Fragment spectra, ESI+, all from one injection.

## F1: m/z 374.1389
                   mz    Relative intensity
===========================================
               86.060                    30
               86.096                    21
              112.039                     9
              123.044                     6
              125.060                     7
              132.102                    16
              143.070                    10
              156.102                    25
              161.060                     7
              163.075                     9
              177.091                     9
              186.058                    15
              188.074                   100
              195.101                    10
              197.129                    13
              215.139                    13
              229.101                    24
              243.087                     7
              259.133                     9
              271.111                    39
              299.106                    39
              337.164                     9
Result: Fragment formulas: 299.106 C13H19N2O4S+, 188.074 C8H14NO2S+. C15H24N3O6S+; most likely C15H23N3O6S as [M+H]+. No structure assigned. Likely class: Carboxylic acids and derivatives. Elutes at 167 s.

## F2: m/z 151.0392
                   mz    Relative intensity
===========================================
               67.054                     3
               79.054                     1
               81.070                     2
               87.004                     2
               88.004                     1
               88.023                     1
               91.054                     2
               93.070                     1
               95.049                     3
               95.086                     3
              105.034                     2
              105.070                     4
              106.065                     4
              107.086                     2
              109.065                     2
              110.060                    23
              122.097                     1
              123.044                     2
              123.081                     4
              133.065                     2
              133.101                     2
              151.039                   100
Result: Ion formula C8H7O3+; adduct and structure open. Another ion of the same compound would help confirm this. Elutes at 168 s.

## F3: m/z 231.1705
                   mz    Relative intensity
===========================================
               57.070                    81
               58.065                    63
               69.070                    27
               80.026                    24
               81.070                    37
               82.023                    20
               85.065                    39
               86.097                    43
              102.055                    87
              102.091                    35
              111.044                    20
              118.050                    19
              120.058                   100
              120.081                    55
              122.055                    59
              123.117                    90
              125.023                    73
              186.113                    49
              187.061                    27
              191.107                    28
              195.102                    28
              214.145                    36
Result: Fragments: 125.023 C6H5O3+, 123.117 C9H15+, 120.081 C8H10N+, 102.055 C4H8NO2+, 58.065 C3H8N+, 57.070 C4H9+. C11H23N2O3+; most likely C11H19NO3 as [M+NH4]+. No structure assigned. Elutes at 169 s.

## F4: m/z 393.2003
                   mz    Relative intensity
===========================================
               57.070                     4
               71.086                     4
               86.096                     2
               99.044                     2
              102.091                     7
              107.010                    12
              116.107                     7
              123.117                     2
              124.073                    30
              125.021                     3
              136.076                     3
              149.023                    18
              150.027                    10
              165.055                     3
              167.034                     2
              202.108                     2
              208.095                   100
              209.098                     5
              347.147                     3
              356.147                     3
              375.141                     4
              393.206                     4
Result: Fragment formulas: 208.095 C9H15NNaO3+, 124.073 C5H11NNaO+. Tentative composition C18H30N2NaO6+. Elutes at 169 s.

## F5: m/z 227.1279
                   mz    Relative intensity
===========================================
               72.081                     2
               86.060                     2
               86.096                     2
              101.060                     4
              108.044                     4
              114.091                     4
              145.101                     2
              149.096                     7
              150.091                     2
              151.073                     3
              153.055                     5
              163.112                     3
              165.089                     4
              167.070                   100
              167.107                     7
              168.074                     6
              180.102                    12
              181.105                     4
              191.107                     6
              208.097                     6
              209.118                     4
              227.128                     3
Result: Fragments: 167.070 C9H11O3+, 149.096 C10H13O+. C12H19O4+; most likely C12H18O4 as [M+H]+. No structure assigned. Elutes at 171 s.

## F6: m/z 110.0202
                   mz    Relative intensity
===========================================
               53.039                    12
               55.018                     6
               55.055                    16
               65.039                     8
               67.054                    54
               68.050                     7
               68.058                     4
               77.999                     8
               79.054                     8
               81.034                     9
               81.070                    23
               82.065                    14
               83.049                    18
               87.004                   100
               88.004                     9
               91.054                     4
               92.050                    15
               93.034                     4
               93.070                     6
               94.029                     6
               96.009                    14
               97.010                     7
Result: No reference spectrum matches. Formula: undetermined. By mass alone: 65.039 C5H5+, 55.018 C3H3O+. Elutes at 171 s.

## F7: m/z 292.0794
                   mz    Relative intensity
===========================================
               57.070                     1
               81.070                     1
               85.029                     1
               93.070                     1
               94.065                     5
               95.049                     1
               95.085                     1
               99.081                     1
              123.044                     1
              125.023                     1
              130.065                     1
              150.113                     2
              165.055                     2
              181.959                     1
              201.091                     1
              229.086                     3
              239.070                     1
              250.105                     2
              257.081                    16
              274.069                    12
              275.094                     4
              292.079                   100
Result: Tentative composition C12H15NNaO6+. Another ion of the same compound would help confirm this. Elutes at 173 s.

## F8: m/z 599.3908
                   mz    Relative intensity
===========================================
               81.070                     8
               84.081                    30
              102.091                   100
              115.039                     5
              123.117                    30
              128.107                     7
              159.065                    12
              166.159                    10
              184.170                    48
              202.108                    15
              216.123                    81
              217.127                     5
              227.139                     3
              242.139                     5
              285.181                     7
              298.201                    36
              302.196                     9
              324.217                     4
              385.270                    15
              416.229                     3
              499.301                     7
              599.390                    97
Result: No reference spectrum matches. Ranked ion formulas (unconfirmed): C31H55N2O9+, score 0.57. Under C31H55N2O9+: peaks explained: 216.123 C10H18NO4+, 102.091 C5H12NO+. Elutes at 173 s.

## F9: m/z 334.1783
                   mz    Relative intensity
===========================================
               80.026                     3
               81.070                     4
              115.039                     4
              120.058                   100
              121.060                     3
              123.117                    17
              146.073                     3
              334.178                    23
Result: Main product ions: 123.117 C9H15+, 120.058 C5H11ClN+. C16H29ClNO4+; most likely C16H28ClNO4 as [M+H]+. No structure assigned. Elutes at 173 s.
Possible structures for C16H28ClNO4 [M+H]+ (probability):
  CC1(C)CC(OC(=O)CCCC(=O)O)CC(C)(C)N1CCCl (in silico) 0.14
  other 0.86

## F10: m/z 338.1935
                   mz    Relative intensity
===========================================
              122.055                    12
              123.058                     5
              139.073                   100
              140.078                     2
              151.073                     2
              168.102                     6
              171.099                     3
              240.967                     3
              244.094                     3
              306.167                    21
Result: Assigned ions: 306.167 C15H25NNaO4+, 168.102 C9H14NO2+, 139.073 C6H12NaO2+. Tentative composition C16H29NNaO5+. Elutes at 174 s.

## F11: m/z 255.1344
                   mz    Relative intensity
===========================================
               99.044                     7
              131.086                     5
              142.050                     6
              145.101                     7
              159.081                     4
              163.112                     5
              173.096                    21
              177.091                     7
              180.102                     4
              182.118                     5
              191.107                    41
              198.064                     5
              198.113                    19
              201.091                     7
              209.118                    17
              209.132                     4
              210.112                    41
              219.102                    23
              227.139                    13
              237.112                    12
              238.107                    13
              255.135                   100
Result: Main product ions: 238.107 C12H16NO4+, 227.139 C11H19N2O3+, 210.112 C11H16NO3+, 198.113 C10H16NO3+. C12H19N2O4+; most likely C12H18N2O4 as [M+H]+. No structure assigned. Elutes at 175 s.

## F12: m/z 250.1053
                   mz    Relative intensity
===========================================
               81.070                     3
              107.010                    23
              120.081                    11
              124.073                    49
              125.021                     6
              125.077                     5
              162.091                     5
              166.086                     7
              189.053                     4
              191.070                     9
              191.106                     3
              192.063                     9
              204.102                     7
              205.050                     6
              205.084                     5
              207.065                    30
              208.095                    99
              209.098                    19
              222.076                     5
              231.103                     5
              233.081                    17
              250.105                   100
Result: Peaks explained: 208.095 C9H15NNaO3+, 192.063 C8H11NNaO3+, 191.070 C11H11O3+, 124.073 C5H11NNaO+, 120.081 C8H10N+, 107.010 C4H4NaO2+. C11H17NNaO4+; most likely C11H17NO4 as [M+Na]+. No structure assigned. Elutes at 175 s.

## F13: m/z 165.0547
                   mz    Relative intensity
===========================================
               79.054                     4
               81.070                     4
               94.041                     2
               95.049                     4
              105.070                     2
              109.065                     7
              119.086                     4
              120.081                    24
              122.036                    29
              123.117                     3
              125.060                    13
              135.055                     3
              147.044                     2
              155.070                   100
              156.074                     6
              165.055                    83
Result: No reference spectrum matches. Formula: undetermined. By mass alone: 125.060 C7H9O2+, 109.065 C7H9O+. Elutes at 175 s.

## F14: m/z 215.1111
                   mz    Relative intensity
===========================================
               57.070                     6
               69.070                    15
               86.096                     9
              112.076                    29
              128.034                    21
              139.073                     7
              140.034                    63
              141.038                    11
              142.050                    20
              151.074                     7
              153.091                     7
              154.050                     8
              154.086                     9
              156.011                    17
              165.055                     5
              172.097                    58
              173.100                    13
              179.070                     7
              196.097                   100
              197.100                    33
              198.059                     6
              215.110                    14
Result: C10H16NO4+; most likely C10H15NO4 as [M+H]+. No structure assigned. What was isolated is the M+1 isotope of that ion. Elutes at 176 s.

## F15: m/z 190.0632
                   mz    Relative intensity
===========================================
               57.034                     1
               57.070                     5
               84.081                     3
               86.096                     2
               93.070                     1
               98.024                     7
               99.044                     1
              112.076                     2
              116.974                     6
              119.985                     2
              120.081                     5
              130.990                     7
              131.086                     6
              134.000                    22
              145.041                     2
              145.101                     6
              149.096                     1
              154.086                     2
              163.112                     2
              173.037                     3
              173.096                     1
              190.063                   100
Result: Peaks explained: 134.000 C4H5ClNO2+, 130.990 C5H4ClO2+, 116.974 C4H2ClO2+, 98.024 C4H4NO2+. C8H13ClNO2+; most likely C8H12ClNO2 as [M+H]+. No structure assigned. Elutes at 176 s.

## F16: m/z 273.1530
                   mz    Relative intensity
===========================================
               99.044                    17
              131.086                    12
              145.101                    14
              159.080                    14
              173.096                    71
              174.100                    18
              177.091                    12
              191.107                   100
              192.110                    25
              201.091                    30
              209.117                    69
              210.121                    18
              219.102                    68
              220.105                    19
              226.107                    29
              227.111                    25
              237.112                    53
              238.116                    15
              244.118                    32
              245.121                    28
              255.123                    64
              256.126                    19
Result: Tentative composition C13H22NO5+. What was isolated is the M+1 isotope of that ion. Elutes at 176 s.

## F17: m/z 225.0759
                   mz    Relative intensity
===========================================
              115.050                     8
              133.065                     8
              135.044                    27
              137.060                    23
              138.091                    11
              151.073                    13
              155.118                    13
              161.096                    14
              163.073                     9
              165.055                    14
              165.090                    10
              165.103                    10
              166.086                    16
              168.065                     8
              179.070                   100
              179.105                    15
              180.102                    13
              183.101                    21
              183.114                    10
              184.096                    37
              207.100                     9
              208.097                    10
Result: Main product ions: 179.070 C10H11O3+, 165.055 C9H9O3+, 137.060 C8H9O2+, 135.044 C8H7O2+, 133.065 C9H9O+. C11H13O5+; most likely C11H12O5 as [M+H]+. No structure assigned. Elutes at 177 s.

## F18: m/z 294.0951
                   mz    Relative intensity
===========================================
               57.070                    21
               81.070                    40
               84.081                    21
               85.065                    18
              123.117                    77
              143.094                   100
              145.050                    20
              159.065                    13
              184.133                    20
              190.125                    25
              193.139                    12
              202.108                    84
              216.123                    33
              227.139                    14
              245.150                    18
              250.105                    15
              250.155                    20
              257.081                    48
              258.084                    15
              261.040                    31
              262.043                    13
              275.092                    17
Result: C12H17NNaO6+; most likely C12H17NO6 as [M+Na]+. No structure assigned. Another ion of the same compound would help confirm this. Elutes at 178 s.

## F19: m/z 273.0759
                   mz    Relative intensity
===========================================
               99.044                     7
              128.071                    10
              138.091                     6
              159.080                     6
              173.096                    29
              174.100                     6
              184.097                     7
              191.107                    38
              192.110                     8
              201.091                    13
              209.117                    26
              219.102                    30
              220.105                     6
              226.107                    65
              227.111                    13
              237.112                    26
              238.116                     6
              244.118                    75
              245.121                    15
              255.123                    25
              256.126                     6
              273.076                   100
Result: Fragment formulas: 201.091 C13H13O2+, 173.096 C12H13O+, 99.044 C5H7O2+. Tentative composition C15H13O5+. Some main peaks are unassigned, so the spectrum may be mixed. Elutes at 178 s.

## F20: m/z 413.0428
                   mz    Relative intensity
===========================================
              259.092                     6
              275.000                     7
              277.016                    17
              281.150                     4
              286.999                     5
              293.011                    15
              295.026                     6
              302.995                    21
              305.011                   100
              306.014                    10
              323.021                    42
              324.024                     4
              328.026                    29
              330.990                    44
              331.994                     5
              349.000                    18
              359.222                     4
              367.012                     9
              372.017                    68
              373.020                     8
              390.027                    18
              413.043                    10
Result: Reads as iron adduct ion (FeC18H17N2O6+). Elutes at 178 s.

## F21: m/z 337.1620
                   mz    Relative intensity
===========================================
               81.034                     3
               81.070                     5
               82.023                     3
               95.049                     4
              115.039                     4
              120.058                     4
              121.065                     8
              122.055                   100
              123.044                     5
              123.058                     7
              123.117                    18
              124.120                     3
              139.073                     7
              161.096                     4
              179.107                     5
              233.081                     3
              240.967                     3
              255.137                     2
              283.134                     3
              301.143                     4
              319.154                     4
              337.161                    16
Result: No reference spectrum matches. Formula: undetermined. By mass alone: 123.117 C9H15+, 121.065 C8H9O+, 81.070 C6H9+. Elutes at 179 s.

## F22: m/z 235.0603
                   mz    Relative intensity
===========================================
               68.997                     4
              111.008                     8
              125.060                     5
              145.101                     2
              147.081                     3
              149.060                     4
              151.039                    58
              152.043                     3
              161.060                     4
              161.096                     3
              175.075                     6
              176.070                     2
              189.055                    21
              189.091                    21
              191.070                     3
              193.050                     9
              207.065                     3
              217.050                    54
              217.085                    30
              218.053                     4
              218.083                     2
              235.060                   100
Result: Assigned ions: 217.050 C12H9O4+, 193.050 C10H9O4+, 189.055 C11H9O3+, 151.039 C8H7O3+, 111.008 C5H3O3+, 68.997 C3HO2+. C12H11O5+; most likely C12H10O5 as [M+H]+. No structure assigned. Elutes at 179 s.
Possible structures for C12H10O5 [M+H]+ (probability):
  6-(2,4-dihydroxy-6-methylphenyl)-4-hydroxypyran-2-one, Cc1cc(O)cc(O)c1-c1cc(O)cc(=O)o1 0.37
  3-acetyl-4,7-dihydroxy-5-methylchromen-2-one, CC(=O)c1c(O)c2c(C)cc(O)cc2oc1=O 0.12
  6-[(3,5-dihydroxyphenyl)methyl]-4-hydroxypyran-2-one, O=c1cc(O)cc(Cc2cc(O)cc(O)c2)o1 0.03
  other 0.48

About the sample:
Source: Alternaria
Mass spectrometer: Q Exactive
Method: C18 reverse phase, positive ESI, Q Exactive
Time: 3 weeks
Material: fungal culture extract
Extract: ethyl acetate
Dataset: Chemical and Genetic Fungal Diversity
Keywords: LCMS, ALTERNARIA
